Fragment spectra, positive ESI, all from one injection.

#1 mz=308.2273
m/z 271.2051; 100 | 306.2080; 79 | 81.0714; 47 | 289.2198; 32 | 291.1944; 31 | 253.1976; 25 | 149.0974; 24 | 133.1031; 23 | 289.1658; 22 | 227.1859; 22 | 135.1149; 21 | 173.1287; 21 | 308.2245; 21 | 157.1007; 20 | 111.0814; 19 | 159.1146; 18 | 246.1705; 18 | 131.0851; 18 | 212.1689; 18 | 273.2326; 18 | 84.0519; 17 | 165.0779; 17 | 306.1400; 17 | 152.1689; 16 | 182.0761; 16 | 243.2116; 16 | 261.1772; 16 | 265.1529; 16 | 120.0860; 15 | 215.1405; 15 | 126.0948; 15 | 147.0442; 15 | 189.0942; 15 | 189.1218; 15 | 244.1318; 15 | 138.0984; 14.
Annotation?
Unassigned. RT = 188 s

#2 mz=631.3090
m/z 631.3094; 100 precursor | 329.1474; 77 C16H22N2NaO4+ | 202.0840; 27 C10H13NNaO2+ | 330.1499; 22 | 180.1016; 21 C10H14NO2+ | 628.3069; 21 | 629.2847; 18 | 205.0640; 18 C15H9O+ | 206.0819; 17 C11H12NO3+ | 303.1716; 17 | 327.1306; 16 | 325.1491; 14 | 120.0798; 14 C8H10N+ | 504.2608; 13 | 204.0607; 12 | 369.2109; 11 C15H30N4NaO5+ | 615.2953; 10 | 629.3587; 10 | 203.0899; 9 | 429.2249; 9 | 606.2516; 8 | 378.1673; 8 | 613.3281; 8 | 146.0606; 8 C9H8NO+ | 493.2126; 7 C31H29N2O4+ (loss of C2H15N2NaO3) | 326.1565; 7 C14H25NNaO6+ | 629.8032; 7 | 192.0690; 7 | 213.1238; 7 C10H17N2O3+ | 342.1710; 7 C20H24NO4+ | 466.2267; 7 | 503.2307; 6 | 511.1566; 6 | 561.3692; 6 | 628.3582; 6 | 194.0813; 6 C10H12NO3+.
Which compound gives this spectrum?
Ion C33H44N4NaO7+, likely [M+Na]+ of C33H44N4O7; structure open. This ion alone may not settle the call. RT = 270 s

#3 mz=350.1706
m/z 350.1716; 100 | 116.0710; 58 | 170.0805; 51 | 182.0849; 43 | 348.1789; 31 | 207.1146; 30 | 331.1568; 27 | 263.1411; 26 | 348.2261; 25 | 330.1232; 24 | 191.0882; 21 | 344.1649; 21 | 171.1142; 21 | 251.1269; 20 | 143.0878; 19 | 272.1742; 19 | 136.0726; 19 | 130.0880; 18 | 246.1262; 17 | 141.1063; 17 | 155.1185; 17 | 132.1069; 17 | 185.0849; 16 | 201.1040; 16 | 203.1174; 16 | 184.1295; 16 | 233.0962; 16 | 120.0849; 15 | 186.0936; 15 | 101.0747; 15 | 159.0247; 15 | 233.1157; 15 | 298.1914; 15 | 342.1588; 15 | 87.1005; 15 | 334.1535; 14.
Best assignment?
Ion formula C17H24N3O5+; adduct and structure open. This scan alone may not settle the call. RT = 134 s

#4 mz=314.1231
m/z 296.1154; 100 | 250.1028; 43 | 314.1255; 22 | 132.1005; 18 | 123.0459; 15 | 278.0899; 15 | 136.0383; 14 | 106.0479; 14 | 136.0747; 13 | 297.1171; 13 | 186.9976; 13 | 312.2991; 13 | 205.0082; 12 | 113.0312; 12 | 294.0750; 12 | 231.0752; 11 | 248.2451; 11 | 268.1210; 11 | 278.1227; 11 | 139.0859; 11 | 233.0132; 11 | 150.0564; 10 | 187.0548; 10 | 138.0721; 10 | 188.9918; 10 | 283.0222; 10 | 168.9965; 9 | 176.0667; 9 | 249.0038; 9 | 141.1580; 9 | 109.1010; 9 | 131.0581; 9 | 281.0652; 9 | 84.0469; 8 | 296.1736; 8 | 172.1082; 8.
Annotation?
Best ion formula, uncertain: C14H20NO7+. This scan alone may not settle the call. RT = 41 s

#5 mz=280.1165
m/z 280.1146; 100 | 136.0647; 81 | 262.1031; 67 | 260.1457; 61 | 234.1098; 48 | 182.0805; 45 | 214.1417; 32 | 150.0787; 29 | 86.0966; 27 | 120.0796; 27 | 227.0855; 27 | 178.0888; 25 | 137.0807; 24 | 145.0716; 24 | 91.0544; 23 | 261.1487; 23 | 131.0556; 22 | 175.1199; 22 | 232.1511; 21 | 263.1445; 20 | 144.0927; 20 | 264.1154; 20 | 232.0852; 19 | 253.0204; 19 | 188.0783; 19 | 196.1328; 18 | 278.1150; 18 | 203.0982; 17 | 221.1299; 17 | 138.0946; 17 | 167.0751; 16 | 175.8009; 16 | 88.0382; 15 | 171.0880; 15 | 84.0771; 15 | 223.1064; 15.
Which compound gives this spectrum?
Small ions: 91.0544 C7H7+, 86.0966 C5H12N+. Commonly read as 91.0544 (benzyl or tropylium), 86.0966 (leucine or isoleucine immonium), though other structures fit. RT = 95 s

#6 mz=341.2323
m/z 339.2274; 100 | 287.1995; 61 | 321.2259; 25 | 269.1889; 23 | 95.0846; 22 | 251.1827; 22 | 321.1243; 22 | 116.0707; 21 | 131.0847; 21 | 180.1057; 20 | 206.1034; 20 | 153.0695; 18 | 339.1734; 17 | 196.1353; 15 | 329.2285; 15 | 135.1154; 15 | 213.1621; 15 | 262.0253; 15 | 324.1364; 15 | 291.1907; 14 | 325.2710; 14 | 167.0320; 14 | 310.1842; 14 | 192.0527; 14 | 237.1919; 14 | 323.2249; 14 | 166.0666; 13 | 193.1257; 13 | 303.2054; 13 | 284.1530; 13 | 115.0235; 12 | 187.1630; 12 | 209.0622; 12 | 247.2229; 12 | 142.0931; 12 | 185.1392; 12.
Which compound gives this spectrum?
Best ion formula, uncertain: C19H33O5+. This scan alone may not settle the call. Much of the strong signal is not assigned to this ion. RT = 194 s

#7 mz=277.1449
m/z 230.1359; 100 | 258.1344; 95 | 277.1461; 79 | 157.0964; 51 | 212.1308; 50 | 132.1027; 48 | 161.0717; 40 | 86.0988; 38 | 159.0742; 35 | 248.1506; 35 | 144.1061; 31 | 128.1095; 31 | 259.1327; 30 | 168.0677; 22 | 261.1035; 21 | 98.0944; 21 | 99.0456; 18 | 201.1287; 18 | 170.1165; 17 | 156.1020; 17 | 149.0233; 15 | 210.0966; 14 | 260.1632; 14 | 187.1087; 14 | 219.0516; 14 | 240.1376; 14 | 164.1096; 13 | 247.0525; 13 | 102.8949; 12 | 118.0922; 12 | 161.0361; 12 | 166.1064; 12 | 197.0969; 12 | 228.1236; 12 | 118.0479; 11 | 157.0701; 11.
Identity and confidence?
Small ions: 132.1027 C6H14NO2+. RT = 45 s

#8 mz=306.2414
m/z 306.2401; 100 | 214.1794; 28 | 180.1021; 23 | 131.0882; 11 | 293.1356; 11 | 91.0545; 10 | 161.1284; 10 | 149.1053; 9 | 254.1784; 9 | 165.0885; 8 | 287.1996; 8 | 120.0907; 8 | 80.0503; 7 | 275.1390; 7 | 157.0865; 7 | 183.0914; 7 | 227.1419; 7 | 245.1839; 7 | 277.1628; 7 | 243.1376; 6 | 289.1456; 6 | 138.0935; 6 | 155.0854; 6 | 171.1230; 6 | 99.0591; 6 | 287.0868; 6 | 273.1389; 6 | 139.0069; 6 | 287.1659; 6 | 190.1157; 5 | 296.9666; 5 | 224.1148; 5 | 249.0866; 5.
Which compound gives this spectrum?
Small ions: 91.0545 C7H7+. Commonly read as 91.0545 (benzyl or tropylium), though other structures fit. RT = 235 s

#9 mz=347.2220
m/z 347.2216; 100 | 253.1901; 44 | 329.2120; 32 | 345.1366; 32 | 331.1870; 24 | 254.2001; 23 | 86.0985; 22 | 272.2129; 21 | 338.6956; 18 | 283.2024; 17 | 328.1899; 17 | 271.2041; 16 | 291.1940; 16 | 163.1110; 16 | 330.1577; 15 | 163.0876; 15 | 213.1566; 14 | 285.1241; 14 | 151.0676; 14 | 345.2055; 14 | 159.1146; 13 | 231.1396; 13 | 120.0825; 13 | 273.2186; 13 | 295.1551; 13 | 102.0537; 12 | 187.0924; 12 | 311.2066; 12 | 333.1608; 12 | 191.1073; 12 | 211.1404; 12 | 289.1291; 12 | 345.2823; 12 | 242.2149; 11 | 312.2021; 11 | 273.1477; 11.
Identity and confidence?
Mass differences fit H2O to 329.2120. RT = 179 s

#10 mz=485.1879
m/z 127.0510; 100 C5H7N2O2+ | 243.0980; 32 C10H15N2O5+ | 242.0973; 32 | 117.0559; 11 | 237.0833; 8 C6H13N4O6+ | 272.1086; 4 C7H18N3O8+ | 128.0541; 3 | 482.2136; 3 | 225.0935; 3 | 483.2590; 3 | 246.1424; 3 | 483.2267; 3 | 200.1296; 3 | 207.0781; 2 | 483.1989; 2 | 247.1295; 2 | 352.1845; 2 | 171.1150; 2.
Which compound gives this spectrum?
Best ion formula, uncertain: C20H29N4O10+. This ion alone may not settle the call. RT = 95 s

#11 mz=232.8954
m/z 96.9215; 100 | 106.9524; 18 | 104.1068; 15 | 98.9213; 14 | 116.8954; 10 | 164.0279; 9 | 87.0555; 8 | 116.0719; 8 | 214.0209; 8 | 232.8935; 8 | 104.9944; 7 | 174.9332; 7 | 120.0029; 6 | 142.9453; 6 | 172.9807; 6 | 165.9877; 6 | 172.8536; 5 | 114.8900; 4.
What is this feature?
Reads as inorganic or metal-containing ion. RT = 16 s

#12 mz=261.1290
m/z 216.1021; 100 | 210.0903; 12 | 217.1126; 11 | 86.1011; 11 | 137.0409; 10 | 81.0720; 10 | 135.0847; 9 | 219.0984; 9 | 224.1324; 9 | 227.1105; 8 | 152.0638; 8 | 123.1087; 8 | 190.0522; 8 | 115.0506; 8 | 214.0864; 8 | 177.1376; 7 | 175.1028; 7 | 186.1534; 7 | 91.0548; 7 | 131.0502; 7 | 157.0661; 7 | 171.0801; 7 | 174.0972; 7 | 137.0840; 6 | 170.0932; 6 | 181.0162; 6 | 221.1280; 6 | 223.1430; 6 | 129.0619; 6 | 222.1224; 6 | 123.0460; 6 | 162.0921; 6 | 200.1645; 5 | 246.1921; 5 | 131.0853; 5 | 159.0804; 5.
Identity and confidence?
Small ions: 131.0853 C10H11+, 115.0506 C4H7N2O2+, 91.0548 C7H7+. RT = 206 s

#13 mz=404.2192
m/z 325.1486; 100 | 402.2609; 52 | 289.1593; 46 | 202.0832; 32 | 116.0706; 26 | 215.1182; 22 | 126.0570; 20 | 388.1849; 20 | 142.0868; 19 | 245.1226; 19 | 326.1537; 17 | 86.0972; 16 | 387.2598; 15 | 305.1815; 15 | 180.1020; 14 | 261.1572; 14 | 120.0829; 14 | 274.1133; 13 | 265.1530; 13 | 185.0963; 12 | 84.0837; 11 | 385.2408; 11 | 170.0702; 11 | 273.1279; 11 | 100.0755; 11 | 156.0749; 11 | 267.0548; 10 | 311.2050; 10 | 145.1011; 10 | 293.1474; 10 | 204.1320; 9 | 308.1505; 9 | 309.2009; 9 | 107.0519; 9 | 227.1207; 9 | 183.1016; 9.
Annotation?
Small ions: 145.1011 C11H13+, 142.0868 C7H12NO2+, 116.0706 C5H10NO2+, 86.0972 C5H12N+. Commonly read as 86.0972 (leucine or isoleucine immonium), though other structures fit. RT = 188 s

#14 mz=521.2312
m/z 272.1096; 100 C10H19NNaO6+ | 273.1147; 14 | 152.0562; 11 C4H10NO5+ | 275.0761; 5 C11H15O8+ | 159.0245; 3 | 268.1013; 2.
What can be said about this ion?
Best ion formula, uncertain: C20H38N2NaO12+. This ion alone may not settle the call. RT = 79 s

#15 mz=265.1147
m/z 265.1158; 100 precursor | 120.0815; 93 C8H10N+ (loss of C3H8NNaO4) | 116.0700; 27 C5H10NO2+ (loss of C6H8NNaO2) | 166.0479; 24 C6H9NNaO3+ (loss of C5H9NO) | 121.0825; 19 | 86.0977; 19 | 177.0672; 10 | 218.0831; 9 | 106.0480; 9 | 104.0544; 9 | 103.0530; 8 | 122.0735; 8 | 219.1422; 8 | 129.1032; 8 C6H13N2O+ (loss of C5H5NaO3) | 170.0545; 8 | 263.1422; 8 | 147.1163; 7 | 248.1280; 6 | 259.0645; 6 | 133.0224; 6 | 263.1756; 6 | 155.0880; 6 | 190.2395; 6 | 241.1238; 6 | 243.2593; 6 | 115.1407; 6 | 247.0745; 5 | 114.0555; 5 C5H8NO2+ (loss of C6H10NNaO2) | 258.0270; 5 | 198.9074; 5 | 185.1235; 5 | 175.1240; 5 | 237.1283; 5 | 243.0342; 5 | 255.1861; 5 | 157.1164; 5.
Best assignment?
Best ion formula, uncertain: C11H18N2NaO4+. This ion alone may not settle the call. RT = 123 s

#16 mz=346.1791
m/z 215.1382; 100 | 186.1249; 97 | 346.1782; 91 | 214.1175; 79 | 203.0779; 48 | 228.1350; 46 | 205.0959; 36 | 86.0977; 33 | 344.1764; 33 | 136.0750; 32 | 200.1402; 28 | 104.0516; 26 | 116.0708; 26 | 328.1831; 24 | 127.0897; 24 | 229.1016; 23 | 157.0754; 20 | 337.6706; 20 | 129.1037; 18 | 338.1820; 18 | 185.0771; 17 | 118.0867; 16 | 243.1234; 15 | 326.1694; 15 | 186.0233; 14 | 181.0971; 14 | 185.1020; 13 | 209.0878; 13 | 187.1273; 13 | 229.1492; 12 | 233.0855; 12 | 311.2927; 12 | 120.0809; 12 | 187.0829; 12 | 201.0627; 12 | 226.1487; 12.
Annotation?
Small ions: 157.0754 C10H9N2+, 120.0809 C8H10N+, 118.0867 C5H12NO2+, 116.0708 C5H10NO2+. RT = 126 s

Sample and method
Source: Mus musculus
MS platform: maXis
Study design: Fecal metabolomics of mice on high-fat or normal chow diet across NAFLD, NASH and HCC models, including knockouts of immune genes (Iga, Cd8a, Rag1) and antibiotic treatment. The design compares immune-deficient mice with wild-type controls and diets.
Time: 5 months
Health: NASH driven HCC, TGFbRflox/flox
Method: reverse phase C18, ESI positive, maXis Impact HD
Strain: FVB
Material: feces
Treatment: high-fat diet
Antibiotics: none
Extract: ethanol-water (9:1)
Study: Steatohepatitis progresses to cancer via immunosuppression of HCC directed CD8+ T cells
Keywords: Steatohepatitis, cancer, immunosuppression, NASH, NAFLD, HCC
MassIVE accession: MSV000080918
